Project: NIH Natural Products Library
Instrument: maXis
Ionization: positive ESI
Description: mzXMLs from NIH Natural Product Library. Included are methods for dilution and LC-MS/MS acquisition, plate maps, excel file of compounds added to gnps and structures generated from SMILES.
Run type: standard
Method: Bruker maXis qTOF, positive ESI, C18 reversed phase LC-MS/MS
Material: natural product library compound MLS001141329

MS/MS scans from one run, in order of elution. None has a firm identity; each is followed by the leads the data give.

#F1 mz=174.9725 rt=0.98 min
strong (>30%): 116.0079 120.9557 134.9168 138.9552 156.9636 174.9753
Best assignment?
Tentative composition C2H7O5S2+. A better scan would help confirm this.

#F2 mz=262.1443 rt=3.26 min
strong (>30%): 124.1135 [C8H14N+]
medium (5-30%): 96.0817 [C6H10N+] 109.0853 112.9902 121.0286 [C7H5O2+] 124.0449 125.1187 131.0587 157.9699 158.1876 234.9512 256.1666 258.8878 262.1464 [C15H20NO3+ precursor]
Annotation?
Ion C15H20NO3+, likely [M+H]+ of C15H19NO3; structure open. Likely class: Benzene and substituted derivatives.
Chance of each structure for C15H19NO3 [M+H]+: Cochlearine, CN1C2CCC1CC(OC(=O)c1cccc(O)c1)C2, p=0.43; O-(4-Hydroxybenzoyl)tropine, CN1C2CCC1CC(OC(=O)c1ccc(O)cc1)C2, p=0.09; none of these, p=0.48

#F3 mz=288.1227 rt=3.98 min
strong (>30%): 125.0246 [C6H5O3+ (piece *c1cc(OC)cc(=O)o1)] 153.0164 155.0581
medium (5-30%): 126.0582 127.0349 140.0372 153.0674 154.0251 161.0605 [C10H9O2+] 189.0595 200.1076 [C13H14NO+ (C3H4O3 lost)] 201.0931 [C13H13O2+ (C3H5NO2 lost)] 217.0508 [C12H9O4+ (C4H9N lost)] 231.0610
What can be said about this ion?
[M+H]+ of C16H17NO4, probably Pyrophen, COc1cc(C(Cc2ccccc2)NC(C)=O)oc(=O)c1. Likely class: Kavalactones.
Chance of each structure for C16H17NO4 [M+H]+: Pyrophen, COc1cc(C(Cc2ccccc2)NC(C)=O)oc(=O)c1, p=0.83; none of these, p=0.17

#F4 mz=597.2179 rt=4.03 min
strong (>30%): 310.1064
medium (5-30%): 184.0996 258.8562 311.1048 312.1076
weak (<5%): 97.0715 162.9772 [C4N2NaO4+] 200.9297 221.8120 252.1248 [C13H18NO4+] 309.9673 313.0163 324.9917 506.0591
Which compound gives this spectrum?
[2M+Na]+ of C16H17NO4, probably Pyrophen, COc1cc(C(Cc2ccccc2)NC(C)=O)oc(=O)c1. This ion alone may not settle the call.

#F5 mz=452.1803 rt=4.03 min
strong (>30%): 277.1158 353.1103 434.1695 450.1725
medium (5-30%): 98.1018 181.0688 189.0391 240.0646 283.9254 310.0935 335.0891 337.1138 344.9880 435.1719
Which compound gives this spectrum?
Mass differences fit H2O to 434.1695. Ranked ion formulas (unconfirmed): C24H26N3O6+ 0.46.

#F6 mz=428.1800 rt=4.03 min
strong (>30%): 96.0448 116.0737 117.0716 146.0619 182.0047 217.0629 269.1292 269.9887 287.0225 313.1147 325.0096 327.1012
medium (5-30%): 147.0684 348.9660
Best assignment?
Tentative composition C22H26N3O6+. A better scan would help confirm this. Some main peaks are unassigned, so the spectrum may be mixed.

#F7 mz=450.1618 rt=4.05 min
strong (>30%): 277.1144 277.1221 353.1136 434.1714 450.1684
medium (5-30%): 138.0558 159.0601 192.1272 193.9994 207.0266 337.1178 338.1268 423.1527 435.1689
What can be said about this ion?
Mass differences fit HCN to 423.1527.

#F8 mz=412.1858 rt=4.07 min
strong (>30%): 116.0706 [C5H10NO2+] 128.0515 [C9H6N+] 130.0650 [C9H8N+] 201.0683 297.1245 [C17H17N2O3+]
medium (5-30%): 114.9663 131.0690 158.0588 [C10H8NO+] 212.1302 [C11H18NO3+] 213.0694 [C17H9+] 213.1315 269.1340 [C21H17+] 344.0456 361.1458
What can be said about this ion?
Tentative composition C22H26N3O5+. A better scan would help confirm this.

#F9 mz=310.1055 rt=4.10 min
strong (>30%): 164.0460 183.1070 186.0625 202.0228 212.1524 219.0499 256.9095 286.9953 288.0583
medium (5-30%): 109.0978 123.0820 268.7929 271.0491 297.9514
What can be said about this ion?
The ion is C16H17NNaO4+. This ion alone may not settle the call.

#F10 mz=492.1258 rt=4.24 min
strong (>30%): 119.0177 130.0537 214.0614 [C14H9NNa+] 216.0315 [C11H6NO4+] 227.1106 267.8510 299.0888 300.0904 [C16H14NO5+] 356.0631 358.0365 422.1016 423.0670 [C20H16NaO9+ (C4H7N lost)] 470.1481 492.1264 [C24H23NNaO9+ precursor]
What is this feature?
Likely COc1ccc(C=C2Oc3cc(OCC(=O)N4CC(O)CC4C(=O)O)ccc3C2=O)cc1OC or a close isomer (C24H23NO9, [M+Na]+). Likely class: Aurone flavonoids. This ion alone may not settle the call.

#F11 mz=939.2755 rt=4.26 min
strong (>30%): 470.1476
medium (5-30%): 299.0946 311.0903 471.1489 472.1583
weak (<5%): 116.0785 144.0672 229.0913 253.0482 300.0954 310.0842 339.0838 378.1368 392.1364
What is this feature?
Tentatively COc1ccc(C=C2Oc3cc(OCC(=O)N4CC(O)CC4C(=O)O)ccc3C2=O)cc1OC or a related isomer (C24H23NO9, [2M+H]+). This ion alone may not settle the call.

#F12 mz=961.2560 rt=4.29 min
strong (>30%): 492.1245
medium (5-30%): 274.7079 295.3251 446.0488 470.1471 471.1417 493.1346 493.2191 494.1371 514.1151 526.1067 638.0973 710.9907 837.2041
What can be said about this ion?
Likely COc1ccc(C=C2Oc3cc(OCC(=O)N4CC(O)CC4C(=O)O)ccc3C2=O)cc1OC or a close isomer (C24H23NO9, [2M+Na]+). Likely class: Aurone flavonoids. This ion alone may not settle the call.

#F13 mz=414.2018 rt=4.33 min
strong (>30%): 116.0716 [C5H10NO2+] 130.0654 [C9H8N+] 132.0812 [C9H10N+] 158.0569 [C5H8N3O3+] 187.0870 [C11H11N2O+] 203.0827 [C11H11N2O2+]
medium (5-30%): 122.0623 [C7H8NO+] 133.1013 [C10H13+] 188.0904 204.0866 239.1288 [C13H19O4+] 271.1475 299.1418 [C17H19N2O3+] 336.8300
Best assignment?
Tentatively O=C(O)C1CCCN1C(=O)CCCCCN1C(=O)C2Cc3ccccc3CN2C1=O (C22H27N3O5, [M+H]+). Likely class: Carboxylic acids and derivatives.
Chance of each structure for C22H27N3O5 [M+H]+: O=C(O)C1CCCN1C(=O)CCCCCN1C(=O)C2Cc3ccccc3CN2C1=O, p=0.61; none of these, p=0.39

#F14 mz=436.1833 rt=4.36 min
strong (>30%): 339.1376 340.1321 436.1873 [C22H27N3NaO5+ precursor]
medium (5-30%): 149.0758 203.0281 203.0848 238.1591 252.1876 269.1191 [C17H17O3+] 282.1302 357.1213 377.1866 [C21H26N2NaO3+ (CHNO2 lost)] 381.7575 411.9926
What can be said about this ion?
The ion is C22H27N3NaO5+. Likely class: Carboxylic acids and derivatives. This ion alone may not settle the call.

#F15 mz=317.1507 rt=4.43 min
strong (>30%): 113.0853 117.0714 [C9H9+] 130.0660 [C9H8N+] 131.0679 132.0797 [C9H10N+] 151.9425 158.0570 175.0903 187.0861 [C11H11N2O+] 203.0802 [C11H11N2O2+ (piece *N1C(=O)C2Cc3ccccc3CN2C1=O)] 271.1474 [C16H19N2O2+ (CH2O2 lost)]
medium (5-30%): 115.0581 221.1216 269.0050
What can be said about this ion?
[M+H]+ of C17H20N2O4, probably O=C(O)CCCCCN1C(=O)C2Cc3ccccc3CN2C1=O.
Chance of each structure for C17H20N2O4 [M+H]+: O=C(O)CCCCCN1C(=O)C2Cc3ccccc3CN2C1=O, p=0.71; none of these, p=0.29

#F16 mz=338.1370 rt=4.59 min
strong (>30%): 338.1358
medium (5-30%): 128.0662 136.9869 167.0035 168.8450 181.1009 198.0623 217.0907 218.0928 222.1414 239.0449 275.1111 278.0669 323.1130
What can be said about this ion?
The ion is C18H21NNaO4+. This ion alone may not settle the call.

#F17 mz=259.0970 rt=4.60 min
strong (>30%): 146.0725 189.0914 [C12H13O2+ (C3H2O2 lost)] 217.0869 [C13H13O3+ (C2H2O lost)] 218.0940
medium (5-30%): 128.0601 130.0786 131.0514 [C9H7O+] 141.0691 [C11H9+] 143.0433 145.0662 [C10H9O+] 158.0714 159.0466 174.0683 220.0222
Annotation?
Ion C15H15O4+, likely [M+H]+ of C15H14O4; structure open.

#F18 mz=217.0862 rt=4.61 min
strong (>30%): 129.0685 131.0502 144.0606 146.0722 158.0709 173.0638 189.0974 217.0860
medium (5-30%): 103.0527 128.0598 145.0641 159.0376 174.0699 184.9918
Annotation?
Tentative composition C13H13O3+. Some main peaks are unassigned, so the spectrum may be mixed.

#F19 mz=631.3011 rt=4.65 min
strong (>30%): 217.0866 [C13H13O3+] 259.0972 [C15H15O4+]
medium (5-30%): 218.0900 231.1012 [C14H15O3+] 260.0997 261.1084 [C10H17N2O6+] 316.1580 317.1582 318.1567 [C14H24NO7+] 532.2374 [C31H34NO7+ (C5H9NO lost)]
weak (<5%): 144.0714 239.8331 298.1419 533.2378
What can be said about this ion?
Tentative composition C36H43N2O8+. This ion alone may not settle the call.

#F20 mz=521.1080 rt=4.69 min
strong (>30%): 162.0538 186.0535 197.0711 199.0919 [C5H15N2O6+] 319.0399 453.1228 521.1126 [C25H23ClN2NaO7+ precursor]
medium (5-30%): 146.0667 148.0792 227.0509 241.0479 261.0385 263.0166 362.0513
Best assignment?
Ion C25H23ClN2NaO7+, likely [M+Na]+ of C25H23ClN2O7; structure open. This ion alone may not settle the call.

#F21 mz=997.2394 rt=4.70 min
strong (>30%): 146.0584 204.0674 [C11H10NO3+] 453.1199 499.1285
medium (5-30%): 158.0579 186.0560 199.0863 199.1649 216.0885 243.0716 454.1317 456.1161 501.1173 543.0984
Best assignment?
Tentative composition C50H47Cl2N4O14+. This ion alone may not settle the call.

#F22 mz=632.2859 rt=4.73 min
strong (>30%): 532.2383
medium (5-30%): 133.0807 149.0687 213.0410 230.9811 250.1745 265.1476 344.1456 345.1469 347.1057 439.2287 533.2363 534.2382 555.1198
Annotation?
Ranked ion formulas (unconfirmed): C33H46NO9S+ 0.08.

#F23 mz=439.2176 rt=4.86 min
strong (>30%): 110.0499 112.0754 [C6H10NO+] 155.1246 [C10H16F+] 239.0386 308.1753
medium (5-30%): 109.0450 127.0815 198.1154 209.1051 238.1532 [C12H20N3O2+] 268.1994 309.0218 364.1288 369.1165
Annotation?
[M+H]+ of C21H31FN4O3S, probably CSCCC(N)C(=O)N1CCC(C(=O)NC(C)C(=O)NCc2ccc(F)cc2)CC1. A better scan would help confirm this.
Chance of each structure for C21H31FN4O3S [M+H]+: CSCCC(N)C(=O)N1CCC(C(=O)NC(C)C(=O)NCc2ccc(F)cc2)CC1, p=0.77; none of these, p=0.23

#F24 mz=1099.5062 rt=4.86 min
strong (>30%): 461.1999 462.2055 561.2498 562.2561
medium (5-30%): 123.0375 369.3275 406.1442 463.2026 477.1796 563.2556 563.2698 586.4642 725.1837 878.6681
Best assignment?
Tentative composition C52H78F2N8NaO10S2+. This ion alone may not settle the call. Some main peaks are unassigned, so the spectrum may be mixed.

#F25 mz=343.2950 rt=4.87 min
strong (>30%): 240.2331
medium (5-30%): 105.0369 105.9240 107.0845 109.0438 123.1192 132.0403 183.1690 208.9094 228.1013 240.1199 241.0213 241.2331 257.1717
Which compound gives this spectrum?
Tentative composition C19H39N2O3+. Some main peaks are unassigned, so the spectrum may be mixed.

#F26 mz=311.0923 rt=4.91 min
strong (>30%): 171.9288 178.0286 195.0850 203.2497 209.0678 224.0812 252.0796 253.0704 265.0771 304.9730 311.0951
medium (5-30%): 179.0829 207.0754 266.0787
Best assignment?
Tentative composition C18H15O5+. A better scan would help confirm this. Some main peaks are unassigned, so the spectrum may be mixed.

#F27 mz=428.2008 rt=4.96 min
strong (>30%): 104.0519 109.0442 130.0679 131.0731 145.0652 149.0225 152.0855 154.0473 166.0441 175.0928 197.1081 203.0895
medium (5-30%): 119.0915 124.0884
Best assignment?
Not annotated.

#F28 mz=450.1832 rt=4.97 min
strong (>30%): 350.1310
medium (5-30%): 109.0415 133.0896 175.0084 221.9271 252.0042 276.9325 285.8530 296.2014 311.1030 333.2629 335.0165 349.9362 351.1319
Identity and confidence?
Ranked ion formulas (unconfirmed): C17H34NNaO9P+ 0.21.

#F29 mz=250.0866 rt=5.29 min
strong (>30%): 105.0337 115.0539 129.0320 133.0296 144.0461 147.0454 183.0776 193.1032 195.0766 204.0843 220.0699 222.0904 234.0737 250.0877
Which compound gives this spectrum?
Ion C16H12NO2+, likely [M+H]+ of C16H11NO2; structure open.
